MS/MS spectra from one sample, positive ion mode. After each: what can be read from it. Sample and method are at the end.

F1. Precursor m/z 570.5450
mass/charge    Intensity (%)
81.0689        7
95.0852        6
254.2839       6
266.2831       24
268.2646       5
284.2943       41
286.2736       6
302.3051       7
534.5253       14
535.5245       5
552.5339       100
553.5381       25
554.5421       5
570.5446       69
Tentatively the lipid Cer 35:0;O3 (C35H71NO4, [M+H]+). tR 9.2 min.
Peaks:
81.0689 = C6H9+
95.0852 = C7H11+
254.2839 = C17H36N+
266.2831 = C18H36N+
284.2943 = C18H38NO+
286.2736 = C17H36NO2+
302.3051 = C18H40NO2+
552.5339 = C35H70NO3+ loss of H2O
570.5446 = C35H72NO4+ (precursor)

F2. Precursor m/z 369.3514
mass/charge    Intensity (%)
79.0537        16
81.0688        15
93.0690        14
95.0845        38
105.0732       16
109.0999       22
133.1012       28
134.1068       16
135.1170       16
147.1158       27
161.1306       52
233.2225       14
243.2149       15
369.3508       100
Composition C27H45+; not identified further. Possibly formed in the source. tR 9.2 min.

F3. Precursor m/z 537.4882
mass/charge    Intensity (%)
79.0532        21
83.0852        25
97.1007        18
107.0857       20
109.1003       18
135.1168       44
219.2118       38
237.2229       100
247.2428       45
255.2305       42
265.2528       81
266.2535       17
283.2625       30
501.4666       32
Composition C34H65O4+; not identified further. tR 9.7 min.

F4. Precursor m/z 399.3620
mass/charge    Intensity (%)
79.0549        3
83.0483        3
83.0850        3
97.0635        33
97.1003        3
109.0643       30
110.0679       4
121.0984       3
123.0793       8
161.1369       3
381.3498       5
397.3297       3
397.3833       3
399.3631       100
Likely formula C28H46O ([M+H]+, ion C28H47O+). This scan alone may not settle the call. tR 9.2 min.
Structure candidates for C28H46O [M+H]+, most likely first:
campest-4-en-3-one, CC(C)C(C)CCC(C)C1CCC2C3CCC4=CC(=O)CCC4(C)C3CCC12C, p=0.43
CCC(C)CCCC(C)C1CCC2C3CCC4=CC(=O)CCC4(C)C3CCC12C, p=0.09
CCC(CCCC1CCC2C3CCC4=CC(=O)CCC4(C)C3CCC12C)C(C)C, p=0.04
CC(C)CCCC(C)C1CCC2C3C(C)CC4=CC(=O)CCC4(C)C3CCC12C, p=0.04
CC(C)CCCC(C)C1CCC2C3CC(C)C4=CC(=O)CCC4(C)C3CCC12C, p=0.04
something else, p=0.36
Peaks:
79.0549 = C6H7+
83.0483 = C5H7O+
83.0850 = C6H11+
97.0635 = C6H9O+
97.1003 = C7H13+
109.0643 = C7H9O+
123.0793 = C8H11O+
381.3498 = C28H45+ loss of H2O
399.3631 = C28H47O+ (precursor)

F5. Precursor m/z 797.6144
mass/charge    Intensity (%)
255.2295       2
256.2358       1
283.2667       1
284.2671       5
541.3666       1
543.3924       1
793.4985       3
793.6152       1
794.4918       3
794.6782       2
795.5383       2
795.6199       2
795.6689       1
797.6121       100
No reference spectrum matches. Formula: undetermined. tR 9.9 min.

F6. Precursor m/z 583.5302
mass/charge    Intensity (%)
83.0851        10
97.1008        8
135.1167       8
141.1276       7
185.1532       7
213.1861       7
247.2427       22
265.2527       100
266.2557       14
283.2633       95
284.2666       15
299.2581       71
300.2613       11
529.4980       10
Likely formula C36H70O5 ([M+H]+, ion C36H71O5+). tR 9.1 min.

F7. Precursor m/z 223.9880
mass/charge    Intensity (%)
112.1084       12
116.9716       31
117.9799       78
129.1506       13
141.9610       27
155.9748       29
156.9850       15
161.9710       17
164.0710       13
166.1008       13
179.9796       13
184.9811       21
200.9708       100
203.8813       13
Reads as inorganic or metal-containing ion. tR 10.1 min.

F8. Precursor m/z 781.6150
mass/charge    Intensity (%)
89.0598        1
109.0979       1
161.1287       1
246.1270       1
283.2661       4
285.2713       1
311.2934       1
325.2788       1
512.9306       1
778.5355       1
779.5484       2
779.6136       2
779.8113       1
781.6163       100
Ion formula probably C44H86NaO9+. This scan alone may not settle the call. tR 9.4 min.

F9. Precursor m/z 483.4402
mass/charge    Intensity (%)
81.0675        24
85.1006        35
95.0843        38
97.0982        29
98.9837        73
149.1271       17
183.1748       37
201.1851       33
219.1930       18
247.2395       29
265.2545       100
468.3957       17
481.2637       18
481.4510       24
Composition C30H59O4+; not identified further. This scan alone may not settle the call. tR 9.2 min.

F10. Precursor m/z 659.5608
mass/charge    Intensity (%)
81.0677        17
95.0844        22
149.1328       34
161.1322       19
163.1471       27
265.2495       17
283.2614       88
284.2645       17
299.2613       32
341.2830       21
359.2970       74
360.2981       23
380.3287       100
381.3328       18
Ion formula probably C42H75O5+. tR 9.3 min.

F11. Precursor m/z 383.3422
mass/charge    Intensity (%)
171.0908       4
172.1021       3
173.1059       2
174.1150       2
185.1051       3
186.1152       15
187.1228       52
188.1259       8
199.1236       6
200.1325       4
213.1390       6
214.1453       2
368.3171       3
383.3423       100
Ion formula probably C26H43N2+. tR 9.3 min.
Peaks:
171.0908 = C11H11N2+
173.1059 = C11H13N2+
186.1152 = C12H14N2+•
187.1228 = C12H15N2+ loss of C14H28
383.3423 = C26H43N2+ (precursor)

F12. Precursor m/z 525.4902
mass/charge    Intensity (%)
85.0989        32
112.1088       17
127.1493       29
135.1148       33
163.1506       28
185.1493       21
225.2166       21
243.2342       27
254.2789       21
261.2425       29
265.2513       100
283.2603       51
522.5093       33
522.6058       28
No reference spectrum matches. Formula: undetermined. tR 9.9 min.

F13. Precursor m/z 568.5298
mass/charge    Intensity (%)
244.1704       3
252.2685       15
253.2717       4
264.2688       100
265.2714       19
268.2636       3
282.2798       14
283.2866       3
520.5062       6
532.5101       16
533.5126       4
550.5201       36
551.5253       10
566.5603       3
Composition C35H70NO4+; not identified further. tR 9.1 min.

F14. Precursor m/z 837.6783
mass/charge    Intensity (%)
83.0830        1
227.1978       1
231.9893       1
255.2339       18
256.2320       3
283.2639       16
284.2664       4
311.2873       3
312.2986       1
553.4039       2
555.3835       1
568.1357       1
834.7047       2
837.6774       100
Ion formula probably C48H94NaO9+. This ion alone may not settle the call. tR 9.9 min.

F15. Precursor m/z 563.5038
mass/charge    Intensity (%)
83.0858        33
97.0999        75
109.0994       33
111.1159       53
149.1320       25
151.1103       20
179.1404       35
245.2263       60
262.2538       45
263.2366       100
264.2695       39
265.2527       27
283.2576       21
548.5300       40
Composition C36H67O4+; not identified further. tR 9.8 min.

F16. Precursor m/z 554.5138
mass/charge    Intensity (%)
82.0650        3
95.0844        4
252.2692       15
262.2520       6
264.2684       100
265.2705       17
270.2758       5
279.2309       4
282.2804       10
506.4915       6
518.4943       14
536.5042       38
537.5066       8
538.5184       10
Likely formula C34H67NO4 ([M+H]+, ion C34H68NO4+). tR 8.8 min.

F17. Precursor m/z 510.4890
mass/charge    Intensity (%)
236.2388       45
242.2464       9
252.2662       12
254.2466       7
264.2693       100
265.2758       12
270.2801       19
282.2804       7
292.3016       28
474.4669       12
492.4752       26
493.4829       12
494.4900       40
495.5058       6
Composition C32H64NO3+; not identified further. tR 8.9 min.

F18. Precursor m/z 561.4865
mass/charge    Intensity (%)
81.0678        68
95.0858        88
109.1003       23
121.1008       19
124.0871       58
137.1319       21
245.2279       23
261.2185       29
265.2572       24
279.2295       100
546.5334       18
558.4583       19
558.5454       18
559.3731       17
Ion formula probably C34H66NaO4+. This ion alone may not settle the call. tR 9.4 min.
Peaks:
95.0858 = C7H11+
109.1003 = C8H13+
121.1008 = C9H13+
137.1319 = C10H17+
261.2185 = C16H30NaO+
279.2295 = C16H32NaO2+

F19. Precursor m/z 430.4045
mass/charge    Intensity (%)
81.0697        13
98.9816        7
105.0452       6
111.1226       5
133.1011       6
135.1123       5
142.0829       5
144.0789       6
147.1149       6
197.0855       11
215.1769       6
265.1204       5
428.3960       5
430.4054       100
Ion formula probably C29H52NO+. tR 9.5 min.

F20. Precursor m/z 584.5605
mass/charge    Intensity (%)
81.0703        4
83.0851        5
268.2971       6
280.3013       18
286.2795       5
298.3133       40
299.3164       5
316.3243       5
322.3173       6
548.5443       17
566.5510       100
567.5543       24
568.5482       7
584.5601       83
Composition C36H74NO4+; not identified further. This scan alone may not settle the call. tR 9.5 min.

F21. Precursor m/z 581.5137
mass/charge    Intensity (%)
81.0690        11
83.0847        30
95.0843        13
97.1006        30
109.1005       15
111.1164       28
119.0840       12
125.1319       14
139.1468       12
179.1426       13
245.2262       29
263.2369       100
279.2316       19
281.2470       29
Ion formula probably C36H69O5+. tR 8.7 min.
Structure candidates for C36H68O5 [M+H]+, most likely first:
12-(12-hydroxyoctadecanoyloxy)octadec-9-enoic acid, CCCCCCC(O)CCCCCCCCCCC(=O)OC(CC=CCCCCCCCC(=O)O)CCCCCC, p=0.16
[(Z,12R)-12-hydroxyoctadec-9-enoyl] 12-hydroxyoctadecanoate, CCCCCCC(O)CC=CCCCCCCCC(=O)OC(=O)CCCCCCCCCCC(O)CCCCCC, p=0.07
something else, p=0.77
Peaks:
81.0690 = C6H9+
83.0847 = C6H11+
95.0843 = C7H11+
97.1006 = C7H13+
109.1005 = C8H13+
111.1164 = C8H15+
125.1319 = C9H17+
139.1468 = C10H19+
179.1426 = C12H19O+
245.2262 = C18H29+
263.2369 = C18H31O+
279.2316 = C18H31O2+
281.2470 = C18H33O2+

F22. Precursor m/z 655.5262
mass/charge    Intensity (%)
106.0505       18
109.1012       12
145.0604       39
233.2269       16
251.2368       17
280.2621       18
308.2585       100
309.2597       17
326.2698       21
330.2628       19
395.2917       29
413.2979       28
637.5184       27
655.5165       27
Likely formula C37H70N2O7 ([M+H]+, ion C37H71N2O7+). tR 9.0 min.

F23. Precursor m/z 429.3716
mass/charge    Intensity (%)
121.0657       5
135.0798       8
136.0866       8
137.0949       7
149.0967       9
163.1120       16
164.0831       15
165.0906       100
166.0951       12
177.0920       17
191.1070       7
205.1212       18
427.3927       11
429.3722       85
Likely formula C29H48O2 ([M+H]+, ion C29H49O2+). tR 9.2 min.
Structure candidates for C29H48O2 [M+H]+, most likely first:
C=C(C)CCCC(C)CCCC(C)CCCC1(C)CCc2c(C)c(O)c(C)c(C)c2O1, p=0.30
C=C(C)C(CCC(C)CCCC(C)C)CCC1(C)CCc2c(C)c(O)c(C)c(C)c2O1, p=0.03
something else, p=0.67
Peaks:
135.0798 = C9H11O+
137.0949 = C9H13O+
163.1120 = C11H15O+
164.0831 = C10H12O2+•
165.0906 = C10H13O2+
191.1070 = C12H15O2+
205.1212 = C13H17O2+
429.3722 = C29H49O2+ (precursor)

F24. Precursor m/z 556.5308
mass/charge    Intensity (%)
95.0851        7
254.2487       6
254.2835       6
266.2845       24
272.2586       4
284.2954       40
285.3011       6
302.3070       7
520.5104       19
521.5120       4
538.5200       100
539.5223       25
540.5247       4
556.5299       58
Composition C34H70NO4+; not identified further. tR 9.0 min.

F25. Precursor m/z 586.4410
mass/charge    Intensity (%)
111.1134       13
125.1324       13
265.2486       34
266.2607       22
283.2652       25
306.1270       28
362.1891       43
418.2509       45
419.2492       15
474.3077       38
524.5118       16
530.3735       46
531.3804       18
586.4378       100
Ion formula probably C36H61NO3P+. This scan alone may not settle the call. tR 9.2 min.

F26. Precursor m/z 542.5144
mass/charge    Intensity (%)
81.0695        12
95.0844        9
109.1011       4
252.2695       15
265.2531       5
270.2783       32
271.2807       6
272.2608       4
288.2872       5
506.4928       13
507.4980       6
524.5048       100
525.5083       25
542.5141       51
Composition C33H68NO4+; not identified further. This scan alone may not settle the call. tR 8.7 min.

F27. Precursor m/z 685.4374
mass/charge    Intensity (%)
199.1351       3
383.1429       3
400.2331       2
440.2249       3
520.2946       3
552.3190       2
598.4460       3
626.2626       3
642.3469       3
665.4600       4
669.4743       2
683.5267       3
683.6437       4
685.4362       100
Ion formula probably C42H63NaO4P+. This ion alone may not settle the call. tR 9.8 min.

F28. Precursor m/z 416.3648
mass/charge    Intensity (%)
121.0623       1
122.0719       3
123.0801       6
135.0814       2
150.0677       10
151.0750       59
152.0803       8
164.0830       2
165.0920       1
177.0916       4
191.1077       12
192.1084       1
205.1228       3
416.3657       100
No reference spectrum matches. Formula: undetermined. Fragments with one fitting formula: 151.0750 C9H11O2+, 123.0801 C8H11O+. tR 9.0 min.

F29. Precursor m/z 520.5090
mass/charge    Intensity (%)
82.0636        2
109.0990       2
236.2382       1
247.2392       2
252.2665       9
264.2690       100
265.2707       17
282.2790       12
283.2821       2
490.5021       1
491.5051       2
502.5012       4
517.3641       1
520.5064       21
Composition C34H66NO2+; not identified further. tR 9.5 min.

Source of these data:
Organism or sample type: Homo sapiens
Acquired on: maXis
Preparation in this study: Swab heads extracted with 90% ethanol, sonicated, dried and resuspended; RP-HPLC (Kinetex C18) with Bruker Impact HD qTOF, positive ESI, data-dependent MS/MS, 13 min gradient.
Material: feces (swab extract)
Extract: 90% ethanol
Method: RP C18 LC-MS/MS positive, maXis qTOF
Title: AMG 500 antibiotics 09222016
Tags: Fecal, American Gut, antibiotic
